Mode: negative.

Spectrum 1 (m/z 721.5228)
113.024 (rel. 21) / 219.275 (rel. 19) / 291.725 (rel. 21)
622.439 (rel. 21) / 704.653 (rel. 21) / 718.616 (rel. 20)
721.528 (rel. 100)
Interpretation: Best ion formula, uncertain: C42H73O9-. This scan alone may not settle the call. Retention time: 3.7 min. CE 35.

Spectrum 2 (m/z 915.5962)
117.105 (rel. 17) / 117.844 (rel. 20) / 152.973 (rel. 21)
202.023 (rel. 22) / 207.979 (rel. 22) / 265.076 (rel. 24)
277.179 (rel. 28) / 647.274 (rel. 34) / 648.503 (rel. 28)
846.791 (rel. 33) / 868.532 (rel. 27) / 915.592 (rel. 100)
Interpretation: Best ion formula, uncertain: C56H83O10-. This ion alone may not settle the call. Much of the strong signal is not assigned to this ion. Retention time: 3.7 min. CE 35.

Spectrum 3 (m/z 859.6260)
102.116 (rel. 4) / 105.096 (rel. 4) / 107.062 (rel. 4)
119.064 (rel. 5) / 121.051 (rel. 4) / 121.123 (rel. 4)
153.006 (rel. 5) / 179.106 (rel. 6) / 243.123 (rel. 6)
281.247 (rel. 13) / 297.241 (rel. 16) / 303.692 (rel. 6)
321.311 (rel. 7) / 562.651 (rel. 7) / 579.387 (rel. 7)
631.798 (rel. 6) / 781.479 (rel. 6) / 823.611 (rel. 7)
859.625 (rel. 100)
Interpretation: Best ion formula, uncertain: C51H87O10-. Retention time: 3.7 min. CE 35.
Peak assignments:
- 859.625: C51H87O10- (precursor)
- 823.611: C51H83O8-
- 579.387: C33H55O8-
- 297.241: C18H33O3-
- 281.247: C18H33O2-
- 243.123: C12H19O5-
- 179.106: C11H15O2-
- 121.051: C4H9O4-

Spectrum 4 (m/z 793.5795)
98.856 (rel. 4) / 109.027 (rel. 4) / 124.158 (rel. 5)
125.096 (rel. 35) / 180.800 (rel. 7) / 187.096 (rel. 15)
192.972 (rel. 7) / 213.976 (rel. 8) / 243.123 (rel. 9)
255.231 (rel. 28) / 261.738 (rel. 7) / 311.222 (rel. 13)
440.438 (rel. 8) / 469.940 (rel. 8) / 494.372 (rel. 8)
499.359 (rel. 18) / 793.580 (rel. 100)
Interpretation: Best ion formula, uncertain: C46H81O10-. Retention time: 3.7 min. CE 35.
Peak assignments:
- 793.580: C46H81O10- (precursor)
- 499.359: C28H51O7-
- 311.222: C18H31O4-
- 255.231: C16H31O2-
- 243.123: C12H19O5-
- 187.096: C9H15O4-
- 125.096: C8H13O-

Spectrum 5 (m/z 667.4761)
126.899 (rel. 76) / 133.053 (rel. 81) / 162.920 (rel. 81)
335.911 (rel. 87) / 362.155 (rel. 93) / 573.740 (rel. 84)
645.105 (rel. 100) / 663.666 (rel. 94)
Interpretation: Best ion formula, uncertain: C36H66F3O7-. This ion alone may not settle the call. Much of the strong signal is not assigned to this ion. Retention time: 3.8 min. CE 35.

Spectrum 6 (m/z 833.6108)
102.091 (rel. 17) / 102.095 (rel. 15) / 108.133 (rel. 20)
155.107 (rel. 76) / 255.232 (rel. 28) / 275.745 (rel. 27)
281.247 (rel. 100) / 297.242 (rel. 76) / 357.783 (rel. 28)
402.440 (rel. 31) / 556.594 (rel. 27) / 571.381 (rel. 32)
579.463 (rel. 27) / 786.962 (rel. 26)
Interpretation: Best ion formula, uncertain: C49H85O10-. Retention time: 3.8 min. CE 35.
Peak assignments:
- 579.463: C35H63O6-
- 571.381: C31H55O9-
- 297.242: C18H33O3-
- 281.247: C18H33O2-
- 255.232: C16H31O2-
- 155.107: C9H15O2-

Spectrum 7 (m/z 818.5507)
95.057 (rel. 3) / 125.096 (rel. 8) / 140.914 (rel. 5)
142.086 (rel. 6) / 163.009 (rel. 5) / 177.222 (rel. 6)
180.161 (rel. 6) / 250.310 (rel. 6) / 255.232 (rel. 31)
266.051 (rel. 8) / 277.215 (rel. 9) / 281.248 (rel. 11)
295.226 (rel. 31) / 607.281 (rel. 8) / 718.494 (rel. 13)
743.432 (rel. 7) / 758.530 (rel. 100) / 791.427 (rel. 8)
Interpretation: A weak lead: PC 34:2;O, C42H80NO9P, [M+HCOO]-. Estimated probability 0.59. Retention time: 3.8 min. CE 35.
Peak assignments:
- 758.530: C41H77NO9P-
- 295.226: C18H31O3-
- 281.248: C18H33O2-
- 277.215: C18H29O2-
- 255.232: C16H31O2-
- 142.086: C7H12NO2-
- 125.096: C8H13O-

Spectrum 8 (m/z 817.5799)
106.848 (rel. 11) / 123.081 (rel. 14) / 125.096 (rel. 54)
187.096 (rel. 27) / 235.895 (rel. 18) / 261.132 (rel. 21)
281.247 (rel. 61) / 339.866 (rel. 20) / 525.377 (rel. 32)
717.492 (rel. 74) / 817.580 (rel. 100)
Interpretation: Best ion formula, uncertain: C48H81O10-. Retention time: 3.8 min. CE 35.
Peak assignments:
- 817.580: C48H81O10- (precursor)
- 717.492: C42H69O9-
- 525.377: C30H53O7-
- 281.247: C18H33O2-
- 261.132: C12H21O6-
- 187.096: C9H15O4-
- 125.096: C8H13O-
- 123.081: C8H11O-

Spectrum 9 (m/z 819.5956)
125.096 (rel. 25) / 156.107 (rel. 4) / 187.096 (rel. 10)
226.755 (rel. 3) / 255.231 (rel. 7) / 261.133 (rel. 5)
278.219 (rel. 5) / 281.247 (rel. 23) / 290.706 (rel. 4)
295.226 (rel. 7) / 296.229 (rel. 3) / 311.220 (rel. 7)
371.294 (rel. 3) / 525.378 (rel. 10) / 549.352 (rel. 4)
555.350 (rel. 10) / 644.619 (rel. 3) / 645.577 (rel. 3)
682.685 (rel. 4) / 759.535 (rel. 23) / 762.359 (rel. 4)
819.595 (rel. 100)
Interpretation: Best ion formula, uncertain: C48H83O10-. Retention time: 3.8 min. CE 35.
Peak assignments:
- 819.595: C48H83O10- (precursor)
- 759.535: C45H75O9-
- 645.577: C42H77O4-
- 555.350: C30H51O9-
- 525.378: C30H53O7-
- 371.294: C25H39O2-
- 311.220: C18H31O4-
- 295.226: C18H31O3-
- 281.247: C18H33O2-
- 261.133: C12H21O6-
- 255.231: C16H31O2-
- 187.096: C9H15O4-
- 125.096: C8H13O-

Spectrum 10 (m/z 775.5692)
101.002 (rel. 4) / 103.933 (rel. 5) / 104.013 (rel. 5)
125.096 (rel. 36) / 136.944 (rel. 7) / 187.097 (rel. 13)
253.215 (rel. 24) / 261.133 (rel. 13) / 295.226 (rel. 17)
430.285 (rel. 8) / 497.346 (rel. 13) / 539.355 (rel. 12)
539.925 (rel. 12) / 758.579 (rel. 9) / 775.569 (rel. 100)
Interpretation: Best ion formula, uncertain: C46H79O9-. Retention time: 3.8 min. CE 35.
Peak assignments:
- 775.569: C46H79O9- (precursor)
- 539.355: C30H51O8-
- 497.346: C28H49O7-
- 295.226: C18H31O3-
- 261.133: C12H21O6-
- 253.215: C16H29O2-
- 187.097: C9H15O4-
- 125.096: C8H13O-

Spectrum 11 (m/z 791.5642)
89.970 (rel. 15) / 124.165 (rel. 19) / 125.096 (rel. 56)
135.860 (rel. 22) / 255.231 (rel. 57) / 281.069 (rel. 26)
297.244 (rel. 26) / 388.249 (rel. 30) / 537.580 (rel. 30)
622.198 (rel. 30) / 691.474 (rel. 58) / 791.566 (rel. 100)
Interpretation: Best ion formula, uncertain: C46H79O10-. Retention time: 3.8 min. CE 35.
Peak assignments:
- 791.566: C46H79O10- (precursor)
- 691.474: C40H67O9-
- 297.244: C18H33O3-
- 255.231: C16H31O2-
- 125.096: C8H13O-

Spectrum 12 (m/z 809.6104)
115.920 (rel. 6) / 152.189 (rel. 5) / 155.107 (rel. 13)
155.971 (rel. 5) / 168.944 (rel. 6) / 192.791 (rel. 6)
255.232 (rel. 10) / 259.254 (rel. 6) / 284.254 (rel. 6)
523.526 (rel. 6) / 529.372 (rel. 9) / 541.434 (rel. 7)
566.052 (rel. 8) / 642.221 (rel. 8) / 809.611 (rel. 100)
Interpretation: Best ion formula, uncertain: C47H85O10-. This scan alone may not settle the call. Retention time: 3.8 min. CE 35.

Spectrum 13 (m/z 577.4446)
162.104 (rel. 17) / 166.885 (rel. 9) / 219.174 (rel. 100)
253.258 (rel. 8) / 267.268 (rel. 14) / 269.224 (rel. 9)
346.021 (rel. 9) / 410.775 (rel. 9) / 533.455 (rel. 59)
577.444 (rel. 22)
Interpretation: Best ion formula, uncertain: C35H61O6-. Estimated probability 0.62. Retention time: 3.8 min. CE 35.
Peak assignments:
- 577.444: C35H61O6- (precursor)
- 533.455: C34H61O4-
- 269.224: C20H29-
- 267.268: C18H35O-
- 219.174: C15H23O-

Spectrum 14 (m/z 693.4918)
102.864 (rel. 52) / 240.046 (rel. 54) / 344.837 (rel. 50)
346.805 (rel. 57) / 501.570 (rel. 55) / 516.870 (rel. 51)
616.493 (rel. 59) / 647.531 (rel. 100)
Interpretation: Best ion formula, uncertain: C38H68F3O7-. This ion alone may not settle the call. Much of the strong signal is not assigned to this ion. Retention time: 3.8 min. CE 35.

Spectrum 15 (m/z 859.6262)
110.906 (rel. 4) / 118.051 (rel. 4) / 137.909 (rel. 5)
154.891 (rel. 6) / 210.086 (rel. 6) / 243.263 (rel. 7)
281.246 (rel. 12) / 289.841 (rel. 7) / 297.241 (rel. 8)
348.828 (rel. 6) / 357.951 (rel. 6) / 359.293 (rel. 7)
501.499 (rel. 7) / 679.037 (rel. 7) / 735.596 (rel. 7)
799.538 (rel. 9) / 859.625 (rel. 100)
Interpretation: Ion formula C51H87O10-; adduct and structure open. This scan alone may not settle the call. Retention time: 3.8 min. CE 35.

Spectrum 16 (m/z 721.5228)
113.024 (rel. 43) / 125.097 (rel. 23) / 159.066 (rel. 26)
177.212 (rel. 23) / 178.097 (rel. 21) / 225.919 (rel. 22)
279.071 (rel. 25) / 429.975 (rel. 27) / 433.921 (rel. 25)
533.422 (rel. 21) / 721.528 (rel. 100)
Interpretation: Best ion formula, uncertain: C42H73O9-. This scan alone may not settle the call. Estimated probability 0.70. Retention time: 3.8 min. CE 35.
Peak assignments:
- 721.528: C42H73O9- (precursor)
- 533.422: C33H57O5-
- 279.071: C10H15O9-
- 159.066: C7H11O4-
- 125.097: C8H13O-
- 113.024: C5H5O3-

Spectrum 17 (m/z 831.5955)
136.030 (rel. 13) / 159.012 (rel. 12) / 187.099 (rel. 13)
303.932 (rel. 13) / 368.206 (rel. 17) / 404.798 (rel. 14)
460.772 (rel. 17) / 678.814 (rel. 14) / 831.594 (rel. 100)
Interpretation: Best ion formula, uncertain: C47H84NaO10-. This ion alone may not settle the call. Retention time: 3.8 min. CE 35.

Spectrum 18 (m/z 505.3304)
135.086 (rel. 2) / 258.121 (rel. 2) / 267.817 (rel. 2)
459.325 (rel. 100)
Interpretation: Best ion formula, uncertain: C33H45O4-. Estimated probability 0.54. Retention time: 3.8 min. CE 35.
Peak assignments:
- 459.325: C32H43O2-

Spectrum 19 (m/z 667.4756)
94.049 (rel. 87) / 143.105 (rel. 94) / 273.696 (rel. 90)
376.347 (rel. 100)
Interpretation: Best ion formula, uncertain: C36H66F3O7-. This ion alone may not settle the call. Much of the strong signal is not assigned to this ion. Retention time: 3.8 min. CE 35.

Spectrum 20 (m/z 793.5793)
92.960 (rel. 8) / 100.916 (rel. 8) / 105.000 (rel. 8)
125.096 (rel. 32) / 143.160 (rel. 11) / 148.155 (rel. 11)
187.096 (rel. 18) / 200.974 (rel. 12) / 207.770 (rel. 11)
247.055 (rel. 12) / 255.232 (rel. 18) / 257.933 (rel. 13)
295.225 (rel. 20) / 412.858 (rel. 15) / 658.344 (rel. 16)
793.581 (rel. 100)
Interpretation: Best ion formula, uncertain: C46H81O10-. This scan alone may not settle the call. Retention time: 3.8 min. CE 35.

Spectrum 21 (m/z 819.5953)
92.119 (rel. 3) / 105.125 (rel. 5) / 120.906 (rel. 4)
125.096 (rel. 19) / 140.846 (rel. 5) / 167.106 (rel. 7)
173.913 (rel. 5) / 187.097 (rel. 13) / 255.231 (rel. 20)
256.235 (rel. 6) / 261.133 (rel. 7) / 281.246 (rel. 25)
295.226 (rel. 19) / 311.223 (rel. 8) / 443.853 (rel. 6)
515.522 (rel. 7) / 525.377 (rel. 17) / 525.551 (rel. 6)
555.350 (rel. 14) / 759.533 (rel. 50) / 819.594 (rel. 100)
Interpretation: Best ion formula, uncertain: C48H83O10-. Retention time: 3.8 min. CE 35.
Peak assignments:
- 819.594: C48H83O10- (precursor)
- 759.533: C45H75O9-
- 555.350: C30H51O9-
- 525.377: C30H53O7-
- 515.522: C36H67O-
- 311.223: C18H31O4-
- 295.226: C18H31O3-
- 281.246: C18H33O2-
- 261.133: C12H21O6-
- 255.231: C16H31O2-
- 187.097: C9H15O4-
- 167.106: C10H15O2-
- 125.096: C8H13O-

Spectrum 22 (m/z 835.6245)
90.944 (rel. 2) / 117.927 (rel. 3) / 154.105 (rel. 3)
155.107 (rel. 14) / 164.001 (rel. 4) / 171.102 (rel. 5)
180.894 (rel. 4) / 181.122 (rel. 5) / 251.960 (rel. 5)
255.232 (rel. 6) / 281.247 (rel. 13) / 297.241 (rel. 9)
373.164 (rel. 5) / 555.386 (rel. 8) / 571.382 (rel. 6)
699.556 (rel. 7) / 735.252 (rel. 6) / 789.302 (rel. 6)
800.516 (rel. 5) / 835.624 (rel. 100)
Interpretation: Best ion formula, uncertain: C49H87O10-. Retention time: 3.8 min. CE 35.
Peak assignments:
- 835.624: C49H87O10- (precursor)
- 699.556: C44H75O6-
- 571.382: C31H55O9-
- 555.386: C31H55O8-
- 373.164: C21H25O6-
- 297.241: C18H33O3-
- 281.247: C18H33O2-
- 255.232: C16H31O2-
- 181.122: C11H17O2-
- 171.102: C9H15O3-
- 155.107: C9H15O2-

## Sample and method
Species: Homo sapiens
MS platform: Obitrap ID-X Tribrid
Study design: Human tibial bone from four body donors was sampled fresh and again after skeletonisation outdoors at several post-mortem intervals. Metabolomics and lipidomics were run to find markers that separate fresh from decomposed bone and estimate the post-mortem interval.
Material: tibial bone
Method: HILIC, negative ESI, metabolomics
Time: 2-10 days (fresh, pre-placement)
Decomposition stage: Fresh
Clinical group: deceased body donor
Study: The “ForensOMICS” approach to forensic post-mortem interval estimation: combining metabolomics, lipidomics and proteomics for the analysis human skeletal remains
